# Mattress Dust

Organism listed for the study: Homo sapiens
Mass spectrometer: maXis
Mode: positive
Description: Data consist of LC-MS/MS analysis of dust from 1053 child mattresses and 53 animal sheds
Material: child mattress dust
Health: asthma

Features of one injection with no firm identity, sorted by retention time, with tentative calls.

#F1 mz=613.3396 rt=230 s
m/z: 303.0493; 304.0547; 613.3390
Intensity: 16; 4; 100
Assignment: Ion formula C26H54NaO14+; adduct and structure open. Another ion of the same compound would help confirm this.

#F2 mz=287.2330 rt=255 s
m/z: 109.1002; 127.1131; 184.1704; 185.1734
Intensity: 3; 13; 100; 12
annotation: -; C8H15O+ (*C(=O)CCCCCCC); C11H22NO+ (*CCCNC(=O)CCCCCCC); -
Assignment: Likely carboxymethyl-dimethyl-[3-(octanoylamino)propyl]azanium, CCCCCCCC(=O)NCCC[N+](C)(C)CC(=O)[O-] (C15H30N2O3, [M+H]+).
Chance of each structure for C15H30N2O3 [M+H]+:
  0.82 carboxymethyl-dimethyl-[3-(octanoylamino)propyl]azanium, CCCCCCCC(=O)NCCC[N+](C)(C)CC(=O)[O-]
  0.18 not listed

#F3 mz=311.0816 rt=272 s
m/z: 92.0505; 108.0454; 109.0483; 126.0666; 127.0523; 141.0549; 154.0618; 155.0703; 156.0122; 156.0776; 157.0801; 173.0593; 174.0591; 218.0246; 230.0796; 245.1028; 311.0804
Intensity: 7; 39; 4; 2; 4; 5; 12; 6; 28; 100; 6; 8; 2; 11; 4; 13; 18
annotation: C6H6N+ (*c1ccc(N)cc1); C6H6NO+; -; -; -; C7H9O3+; C6H8N3O2+ (*Nc1cc(OC)nc(OC)n1); C8H11O3+; C6H6NO2S+ (*S(=O)(=O)c1ccc(N)cc1); C6H10N3O2+ (*Nc1cc(OC)nc(OC)n1); -; -; -; -; -; C12H13N4O2+ (loss of H2O2S); C12H15N4O4S+ (precursor)
Assignment: Likely Sulfadimethoxine, COc1cc(NS(=O)(=O)c2ccc(N)cc2)nc(OC)n1 (C12H14N4O4S, [M+H]+). Class: Benzene and substituted derivatives.
Chance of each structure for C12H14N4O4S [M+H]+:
  0.78 Sulfadimethoxine, COc1cc(NS(=O)(=O)c2ccc(N)cc2)nc(OC)n1
  0.09 sulphamoprine, COc1cc(OC)nc(NS(=O)(=O)c2ccc(N)cc2)n1
  0.05 Sulfadoxine, COc1ncnc(NS(=O)(=O)c2ccc(N)cc2)c1OC
  0.08 not listed

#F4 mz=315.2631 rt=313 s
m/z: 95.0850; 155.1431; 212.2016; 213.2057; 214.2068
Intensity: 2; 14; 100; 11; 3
annotation: -; C10H19O+; C13H26NO+; -; -
Assignment: Tentatively 2-[3-(decanoylamino)propyl-dimethylazaniumyl]acetate, CCCCCCCCCC(=O)NCCC[N+](C)(C)CC(=O)[O-] (C17H34N2O3, [M+H]+).
Chance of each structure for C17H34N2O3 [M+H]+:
  0.54 2-[3-(decanoylamino)propyl-dimethylazaniumyl]acetate, CCCCCCCCCC(=O)NCCC[N+](C)(C)CC(=O)[O-]
  0.46 not listed

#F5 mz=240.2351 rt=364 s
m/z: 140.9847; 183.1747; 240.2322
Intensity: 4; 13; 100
annotation: -; C12H23O+ (loss of C3H7N); C15H30NO+ (precursor)
Assignment: Best ion formula, uncertain: C15H30NO+.

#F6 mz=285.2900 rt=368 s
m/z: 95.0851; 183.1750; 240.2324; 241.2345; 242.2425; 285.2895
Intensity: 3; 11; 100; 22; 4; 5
annotation: -; C12H23O+; C15H30NO+ (loss of C2H7N); -; -; C17H37N2O+ (precursor)
Assignment: Likely N-[3-(Dimethylamino)propyl]dodecanamide, CCCCCCCCCCCC(=O)NCCCN(C)C or a close isomer (C17H36N2O, [M+H]+).
Chance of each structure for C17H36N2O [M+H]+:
  0.90 N-[3-(Dimethylamino)propyl]dodecanamide, CCCCCCCCCCCC(=O)NCCCN(C)C
  0.10 not listed

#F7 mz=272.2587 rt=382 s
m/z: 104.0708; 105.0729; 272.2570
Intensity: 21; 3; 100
annotation: C4H10NO2+; -; C16H34NO2+ (precursor)
Assignment: Ion formula C16H34NO2+; adduct and structure open.
Chance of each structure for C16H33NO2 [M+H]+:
  0.30 2-(Dodecyldimethylammonio)acetate, CCCCCCCCCCCC[N+](C)(C)CC(=O)[O-]
  0.70 not listed

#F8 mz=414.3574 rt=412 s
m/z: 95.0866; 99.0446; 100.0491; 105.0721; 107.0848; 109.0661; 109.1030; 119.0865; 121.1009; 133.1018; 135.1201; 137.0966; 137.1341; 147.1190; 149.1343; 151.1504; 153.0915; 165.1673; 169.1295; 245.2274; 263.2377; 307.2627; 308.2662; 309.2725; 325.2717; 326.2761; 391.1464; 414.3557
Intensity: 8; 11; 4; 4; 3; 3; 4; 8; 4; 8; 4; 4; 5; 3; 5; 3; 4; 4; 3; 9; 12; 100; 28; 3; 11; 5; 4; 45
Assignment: Best ion formula, uncertain: C24H48NO4+. Much of the strong signal is not assigned to this ion.
